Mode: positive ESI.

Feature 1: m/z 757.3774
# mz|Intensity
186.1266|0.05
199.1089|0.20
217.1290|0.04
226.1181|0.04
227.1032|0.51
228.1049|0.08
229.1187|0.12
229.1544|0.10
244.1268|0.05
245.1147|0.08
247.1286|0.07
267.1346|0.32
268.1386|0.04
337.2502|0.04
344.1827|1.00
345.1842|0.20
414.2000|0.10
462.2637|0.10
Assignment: Best ion formula, uncertain: C37H53N6O11+. Estimated probability 0.78. RT 408 s.
Annotated peaks: 199.1089: C9H15N2O3+; 227.1032: C10H15N2O4+; 229.1187: C10H17N2O4+; 244.1268: C5H18N5O6+; 267.1346: C13H19N2O4+; 344.1827: C15H26N3O6+

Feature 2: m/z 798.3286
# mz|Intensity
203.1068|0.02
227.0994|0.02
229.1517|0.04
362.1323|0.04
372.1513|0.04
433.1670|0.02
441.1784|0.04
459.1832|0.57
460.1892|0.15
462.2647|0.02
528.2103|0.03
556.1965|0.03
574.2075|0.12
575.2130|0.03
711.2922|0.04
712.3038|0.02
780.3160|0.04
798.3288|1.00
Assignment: Ion C35H49N7NaO13+, likely [M+Na]+ of C35H49N7O13; structure open. Likely class: Polypeptides. Another ion of the same compound would help confirm this. Estimated probability 0.88. RT 426 s.
Annotated peaks: 203.1068: C13H15O2+; 798.3288: precursor

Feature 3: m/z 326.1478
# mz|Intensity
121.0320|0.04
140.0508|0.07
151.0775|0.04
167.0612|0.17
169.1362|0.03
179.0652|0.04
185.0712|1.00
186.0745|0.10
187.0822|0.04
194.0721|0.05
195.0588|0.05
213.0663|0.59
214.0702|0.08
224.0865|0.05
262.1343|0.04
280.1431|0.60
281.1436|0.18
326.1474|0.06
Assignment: Ion C18H20N3O3+, likely [M+H]+ of C18H19N3O3; structure open. A better scan would help confirm this. Estimated probability 0.77. RT 533 s.
Annotated peaks: 140.0508: C10H6N+ (loss of C8H14N2O3); 167.0612: C11H7N2+ (loss of C7H13NO3); 185.0712: C11H9N2O+ (loss of C7H11NO2); 194.0721: C12H8N3+ (loss of C6H12O3); 213.0663: C12H9N2O2+ (loss of C6H11NO); 326.1474: precursor
Structure candidates for C18H19N3O3 [M+H]+, most likely first: CCC(C)C(NC(=O)c1cc2c(cn1)[nH]c1ccccc12)C(=O)O: 0.08; CCC(C)C(NC(=O)c1nccc2c1[nH]c1ccccc12)C(=O)O (in silico): 0.07; CC(C)CC(NC(=O)c1cc2c(cn1)[nH]c1ccccc12)C(=O)O: 0.03; none of these: 0.82

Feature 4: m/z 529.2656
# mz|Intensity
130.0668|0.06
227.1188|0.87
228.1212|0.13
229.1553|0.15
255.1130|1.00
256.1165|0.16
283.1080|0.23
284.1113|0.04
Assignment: Best ion formula, uncertain: C27H37N4O7+. Another ion of the same compound would help confirm this. Estimated probability 0.85. RT 388 s.
Annotated peaks: 227.1188: C14H15N2O+; 229.1553: C11H21N2O3+; 255.1130: C15H15N2O2+; 283.1080: C16H15N2O3+

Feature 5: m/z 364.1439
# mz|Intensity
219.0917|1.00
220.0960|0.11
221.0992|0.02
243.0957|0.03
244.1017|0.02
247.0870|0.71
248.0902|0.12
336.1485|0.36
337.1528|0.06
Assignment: No formula scored well. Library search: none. RT 445 s.

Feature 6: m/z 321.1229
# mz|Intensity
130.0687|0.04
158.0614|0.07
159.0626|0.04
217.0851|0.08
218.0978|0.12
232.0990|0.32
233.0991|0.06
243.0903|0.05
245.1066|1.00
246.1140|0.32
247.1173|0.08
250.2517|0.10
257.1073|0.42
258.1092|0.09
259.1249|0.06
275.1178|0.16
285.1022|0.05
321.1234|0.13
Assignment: Ion C19H17N2O3+, likely [M+H]+ of C19H16N2O3; structure open. RT 446 s.

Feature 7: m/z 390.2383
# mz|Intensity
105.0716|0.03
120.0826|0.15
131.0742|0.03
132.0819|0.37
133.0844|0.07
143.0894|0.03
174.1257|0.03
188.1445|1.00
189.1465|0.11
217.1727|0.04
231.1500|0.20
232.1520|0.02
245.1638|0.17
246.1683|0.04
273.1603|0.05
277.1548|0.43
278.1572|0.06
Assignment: Best ion formula, uncertain: C21H32N3O4+. Estimated probability 0.78. RT 395 s.
Annotated peaks: 132.0819: C9H10N+; 188.1445: C13H18N+; 231.1500: C14H19N2O+ (loss of C7H13NO3); 273.1603: C16H21N2O2+ (loss of C5H11NO2); 277.1548: C15H21N2O3+ (loss of C6H11NO)

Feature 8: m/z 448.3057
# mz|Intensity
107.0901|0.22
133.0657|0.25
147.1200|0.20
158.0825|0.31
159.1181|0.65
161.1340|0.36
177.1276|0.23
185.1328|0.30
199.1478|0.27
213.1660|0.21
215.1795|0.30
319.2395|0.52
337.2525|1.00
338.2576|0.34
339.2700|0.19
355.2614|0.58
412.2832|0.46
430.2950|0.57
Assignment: Ion C26H42NO5+, likely [M+H]+ of C26H41NO5; structure open. RT 449 s.

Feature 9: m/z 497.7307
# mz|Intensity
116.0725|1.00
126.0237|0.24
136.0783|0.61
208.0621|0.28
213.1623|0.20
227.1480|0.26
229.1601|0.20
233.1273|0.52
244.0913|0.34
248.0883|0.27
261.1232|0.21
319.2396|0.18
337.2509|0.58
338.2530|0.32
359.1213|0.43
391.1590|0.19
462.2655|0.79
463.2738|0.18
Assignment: No formula scored well. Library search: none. RT 403 s.

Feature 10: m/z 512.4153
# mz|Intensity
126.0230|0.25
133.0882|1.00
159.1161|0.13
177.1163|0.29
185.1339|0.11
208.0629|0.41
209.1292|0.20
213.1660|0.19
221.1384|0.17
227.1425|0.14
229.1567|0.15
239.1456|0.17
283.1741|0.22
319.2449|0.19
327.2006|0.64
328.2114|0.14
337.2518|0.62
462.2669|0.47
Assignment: Best ion formula, uncertain: C26H58NO8+. A better scan would help confirm this. RT 548 s.

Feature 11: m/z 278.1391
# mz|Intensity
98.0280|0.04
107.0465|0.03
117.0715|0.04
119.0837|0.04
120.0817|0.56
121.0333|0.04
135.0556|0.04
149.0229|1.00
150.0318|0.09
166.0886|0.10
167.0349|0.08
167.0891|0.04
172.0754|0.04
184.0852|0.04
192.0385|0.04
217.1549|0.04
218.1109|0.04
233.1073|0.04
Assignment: Ion C15H20NO4+, likely [M+H]+ of C15H19NO4; structure open. A better scan would help confirm this. Estimated probability 0.74. RT 523 s.
Annotated peaks: 120.0817: C8H10N+ (loss of C7H10O4); 149.0229: C8H5O3+ (loss of C7H15NO); 167.0349: C8H7O4+ (loss of C7H13N)

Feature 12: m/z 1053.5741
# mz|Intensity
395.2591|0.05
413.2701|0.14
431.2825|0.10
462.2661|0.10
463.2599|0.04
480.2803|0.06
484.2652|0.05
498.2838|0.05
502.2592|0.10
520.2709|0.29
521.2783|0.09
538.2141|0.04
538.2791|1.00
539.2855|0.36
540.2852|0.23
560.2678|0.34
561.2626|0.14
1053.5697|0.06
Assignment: Ion formula C52H90N2NaO14S2+; adduct and structure open. Much of the strong signal is not assigned to this ion. RT 528 s.

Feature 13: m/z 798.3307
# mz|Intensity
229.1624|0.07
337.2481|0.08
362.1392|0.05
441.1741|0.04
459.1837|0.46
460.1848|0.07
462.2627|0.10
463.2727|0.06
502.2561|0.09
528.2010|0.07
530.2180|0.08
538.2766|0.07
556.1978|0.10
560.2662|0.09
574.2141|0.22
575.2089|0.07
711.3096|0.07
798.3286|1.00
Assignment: Ion C35H49N7NaO13+, likely [M+Na]+ of C35H49N7O13; structure open. Another ion of the same compound would help confirm this. Estimated probability 0.78. RT 466 s.

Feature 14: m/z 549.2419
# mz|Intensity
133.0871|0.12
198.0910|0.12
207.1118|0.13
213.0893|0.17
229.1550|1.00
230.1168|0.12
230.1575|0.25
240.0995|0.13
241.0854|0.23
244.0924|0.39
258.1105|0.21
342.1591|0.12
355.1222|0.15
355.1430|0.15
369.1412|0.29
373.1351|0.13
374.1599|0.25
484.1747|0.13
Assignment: Fragments with one fitting formula: 133.0871 C6H13O3+. No formula scored well. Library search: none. RT 413 s.

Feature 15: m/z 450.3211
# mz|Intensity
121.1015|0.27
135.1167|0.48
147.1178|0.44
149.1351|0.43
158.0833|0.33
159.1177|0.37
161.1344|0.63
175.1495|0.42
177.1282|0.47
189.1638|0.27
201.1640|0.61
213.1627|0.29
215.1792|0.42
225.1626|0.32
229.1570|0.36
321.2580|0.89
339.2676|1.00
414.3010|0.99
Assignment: Ion formula C26H44NO5+; adduct and structure open. Estimated probability 1.00. RT 445 s.
Annotated peaks: 121.1015: C9H13+; 135.1167: C10H15+; 147.1178: C11H15+; 159.1177: C12H15+; 175.1495: C13H19+; 177.1282: C12H17O+; 189.1638: C14H21+; 201.1640: C15H21+; 215.1792: C16H23+; 321.2580: C24H33+ (loss of C2H11NO5); 414.3010: C26H40NO3+ (loss of 2 H2O)

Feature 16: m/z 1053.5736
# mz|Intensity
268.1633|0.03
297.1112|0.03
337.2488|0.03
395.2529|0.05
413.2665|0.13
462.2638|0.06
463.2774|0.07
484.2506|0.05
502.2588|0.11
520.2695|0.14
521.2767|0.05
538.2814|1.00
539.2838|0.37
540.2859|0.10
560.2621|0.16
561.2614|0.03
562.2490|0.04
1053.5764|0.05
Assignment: Ion formula C52H90N2NaO14S2+; adduct and structure open. Much of the strong signal is not assigned to this ion. RT 491 s.

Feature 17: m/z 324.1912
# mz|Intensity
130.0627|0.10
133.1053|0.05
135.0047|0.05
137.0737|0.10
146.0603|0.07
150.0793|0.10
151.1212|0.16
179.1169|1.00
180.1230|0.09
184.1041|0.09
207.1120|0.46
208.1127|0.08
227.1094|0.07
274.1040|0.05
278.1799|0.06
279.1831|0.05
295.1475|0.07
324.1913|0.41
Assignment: Ion formula C16H26N3O4+; adduct and structure open. A better scan would help confirm this. RT 416 s.

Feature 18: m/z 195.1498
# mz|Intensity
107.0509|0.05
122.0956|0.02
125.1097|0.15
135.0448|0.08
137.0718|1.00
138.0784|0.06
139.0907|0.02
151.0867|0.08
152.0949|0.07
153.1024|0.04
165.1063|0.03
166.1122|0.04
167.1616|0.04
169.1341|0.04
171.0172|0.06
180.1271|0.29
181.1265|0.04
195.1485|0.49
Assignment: Best ion formula, uncertain: C11H19N2O+. A better scan would help confirm this. Estimated probability 0.70. RT 397 s.
Annotated peaks: 137.0718: C7H9N2O+ (loss of C4H10); 151.0867: C8H11N2O+ (loss of C3H8); 153.1024: C8H13N2O+ (loss of C3H6); 169.1341: C9H17N2O+ (loss of C2H2); 180.1271: C10H16N2O+•; 195.1485: precursor

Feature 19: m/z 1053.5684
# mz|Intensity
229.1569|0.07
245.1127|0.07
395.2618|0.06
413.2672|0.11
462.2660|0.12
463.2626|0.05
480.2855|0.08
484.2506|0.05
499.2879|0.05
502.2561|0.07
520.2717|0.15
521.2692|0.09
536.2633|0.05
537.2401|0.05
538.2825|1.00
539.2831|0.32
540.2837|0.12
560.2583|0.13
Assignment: Ion formula C52H90N2NaO14S2+; adduct and structure open. Much of the strong signal is not assigned to this ion. RT 493 s.

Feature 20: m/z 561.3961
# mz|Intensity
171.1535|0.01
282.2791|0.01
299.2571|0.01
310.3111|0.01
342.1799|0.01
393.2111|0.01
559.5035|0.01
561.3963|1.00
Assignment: Best ion formula, uncertain: C28H58NaO9+. A better scan would help confirm this. RT 544 s.

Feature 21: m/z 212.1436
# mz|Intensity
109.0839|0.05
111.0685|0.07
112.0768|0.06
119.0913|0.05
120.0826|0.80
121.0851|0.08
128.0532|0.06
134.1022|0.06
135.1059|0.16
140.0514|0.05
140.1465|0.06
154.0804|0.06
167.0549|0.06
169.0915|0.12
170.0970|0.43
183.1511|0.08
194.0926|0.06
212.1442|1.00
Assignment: Ion formula C15H18N+; adduct and structure open. A better scan would help confirm this. RT 531 s.

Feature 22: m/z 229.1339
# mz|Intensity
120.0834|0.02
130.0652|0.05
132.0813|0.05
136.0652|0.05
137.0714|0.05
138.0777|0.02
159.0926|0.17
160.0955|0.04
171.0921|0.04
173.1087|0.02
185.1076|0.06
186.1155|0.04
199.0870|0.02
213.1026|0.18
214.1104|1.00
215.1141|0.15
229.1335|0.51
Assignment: [M+H]+ of C14H16N2O, probably Aureusimine B, CC(C)c1ncc(Cc2ccccc2)[nH]c1=O. Likely class: Diazines. Estimated probability 0.72. RT 409 s.
Annotated peaks: 130.0652: C9H8N+ (loss of C5H9NO); 132.0813: C9H10N+ (loss of C5H7NO); 137.0714: C7H9N2O+ (*c1cnc(C(C)C)c(=O)[nH]1); 159.0926: C10H11N2+ (loss of C4H6O); 185.1076: C12H13N2+ (loss of C2H4O); 213.1026: C13H13N2O+ (loss of CH4); 214.1104: C13H14N2O+•; 229.1335: precursor
Structure candidates for C14H16N2O [M+H]+, most likely first: Aureusimine B, CC(C)c1ncc(Cc2ccccc2)[nH]c1=O: 0.72; none of these: 0.28

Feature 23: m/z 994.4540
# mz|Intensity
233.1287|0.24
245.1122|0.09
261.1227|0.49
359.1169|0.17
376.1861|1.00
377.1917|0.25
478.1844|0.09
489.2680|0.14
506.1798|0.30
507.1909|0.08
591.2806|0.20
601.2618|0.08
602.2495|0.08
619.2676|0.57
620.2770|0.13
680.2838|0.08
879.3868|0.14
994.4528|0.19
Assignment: Best ion formula, uncertain: C47H64N9O15+. Estimated probability 0.61. RT 405 s.
Annotated peaks: 233.1287: C13H17N2O2+; 376.1861: C15H22N9O3+; 879.3868: C46H53N7O11+•; 994.4528: precursor

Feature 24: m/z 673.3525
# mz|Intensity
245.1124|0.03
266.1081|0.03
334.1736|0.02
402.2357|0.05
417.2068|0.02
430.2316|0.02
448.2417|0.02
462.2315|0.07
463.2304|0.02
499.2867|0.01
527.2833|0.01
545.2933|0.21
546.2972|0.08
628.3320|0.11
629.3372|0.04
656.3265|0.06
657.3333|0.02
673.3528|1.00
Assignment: Ion C31H50N6NaO9+, likely [M+Na]+ of C31H50N6O9; structure open. Estimated probability 0.78. RT 413 s.
Annotated peaks: 266.1081: C5H17N5NaO6+; 499.2867: C20H40N6NaO7+ (loss of C11H10O2); 628.3320: C30H47N5NaO8+ (loss of CH3NO); 656.3265: C31H47N5NaO9+ (loss of NH3); 673.3528: precursor

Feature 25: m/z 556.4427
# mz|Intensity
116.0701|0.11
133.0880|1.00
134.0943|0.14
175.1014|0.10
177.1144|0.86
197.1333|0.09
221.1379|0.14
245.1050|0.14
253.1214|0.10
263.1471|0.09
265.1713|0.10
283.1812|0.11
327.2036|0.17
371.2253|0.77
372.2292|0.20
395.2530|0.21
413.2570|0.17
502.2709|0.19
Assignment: Best ion formula, uncertain: C28H62NO9+. A better scan would help confirm this. RT 546 s.

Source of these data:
Organism or sample type: Cutibacterium acnes
MS platform: maXis
Sample: setting: anaerobic culture; medium: BHI liquid medium; method: C18 reversed phase, ESI positive, maXis Q-TOF; material: culture supernatant XAD16 extract; treatment: monoculture; strain: KPA171202
Dataset: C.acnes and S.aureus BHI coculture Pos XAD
